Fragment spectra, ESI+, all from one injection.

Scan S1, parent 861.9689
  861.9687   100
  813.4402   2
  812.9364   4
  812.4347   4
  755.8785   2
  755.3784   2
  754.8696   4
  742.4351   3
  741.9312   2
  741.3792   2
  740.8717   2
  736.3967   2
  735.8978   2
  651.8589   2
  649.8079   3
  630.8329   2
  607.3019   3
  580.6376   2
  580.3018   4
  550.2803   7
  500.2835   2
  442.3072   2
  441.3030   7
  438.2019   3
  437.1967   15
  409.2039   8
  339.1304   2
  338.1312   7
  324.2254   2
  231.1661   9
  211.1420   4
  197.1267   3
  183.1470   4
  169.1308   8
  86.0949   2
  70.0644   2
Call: By mass alone: 86.0949 C5H12N+, 70.0644 C4H8N+. Often a marker: 86.0949 (leucine or isoleucine immonium); isomers are possible. Elutes at 5.2 min.

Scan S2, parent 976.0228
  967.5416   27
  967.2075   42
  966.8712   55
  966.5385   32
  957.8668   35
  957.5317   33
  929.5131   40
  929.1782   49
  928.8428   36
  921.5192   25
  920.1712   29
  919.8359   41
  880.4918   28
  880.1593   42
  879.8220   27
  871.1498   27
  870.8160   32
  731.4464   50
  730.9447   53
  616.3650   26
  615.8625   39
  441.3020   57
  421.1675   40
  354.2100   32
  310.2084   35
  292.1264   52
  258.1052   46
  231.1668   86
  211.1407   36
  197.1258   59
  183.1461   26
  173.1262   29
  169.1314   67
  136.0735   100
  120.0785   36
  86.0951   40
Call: By mass alone: 86.0951 C5H12N+. Often a marker: 86.0951 (leucine or isoleucine immonium); isomers are possible. Elutes at 5.2 min.

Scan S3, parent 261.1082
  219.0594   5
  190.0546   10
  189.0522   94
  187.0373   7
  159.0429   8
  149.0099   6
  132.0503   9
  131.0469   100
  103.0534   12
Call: [M+H]+ of C15H16O4; a weak lead is Isomeranzin, COc1ccc2ccc(=O)oc2c1CC(=O)C(C)C or something close to it. Class: Coumarins and derivatives. Elutes at 5.3 min.
Peaks:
189.0522 = C11H9O3+ (C4H8O lost)
187.0373 = C11H7O3+ (C4H10O lost)
159.0429 = C10H7O2+ (C5H10O2 lost)
131.0469 = C9H7O+ (C6H10O3 lost)
103.0534 = C8H7+ (C7H10O4 lost)
Candidates, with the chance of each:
Meranzin, COc1ccc2ccc(=O)oc2c1CC(O)C(C)(C)O as [M+H-H2O]+ (0.13)
Isomeranzin, COc1ccc2ccc(=O)oc2c1CC(=O)C(C)C as [M+H]+ (0.09)
Meranzin, COc1ccc2ccc(=O)oc2c1CC1OC1(C)C as [M+H]+ (0.08)
other (0.70)

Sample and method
Source given for the study: food metagenome
Acquired on: maXis
Preparation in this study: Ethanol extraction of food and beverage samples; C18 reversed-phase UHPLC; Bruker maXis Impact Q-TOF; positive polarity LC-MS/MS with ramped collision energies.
Extract: ethanol
Method: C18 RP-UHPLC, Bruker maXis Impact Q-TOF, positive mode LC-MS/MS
Material: food and beverage
Title: Global Foodomics dataset 3500
Tags: food
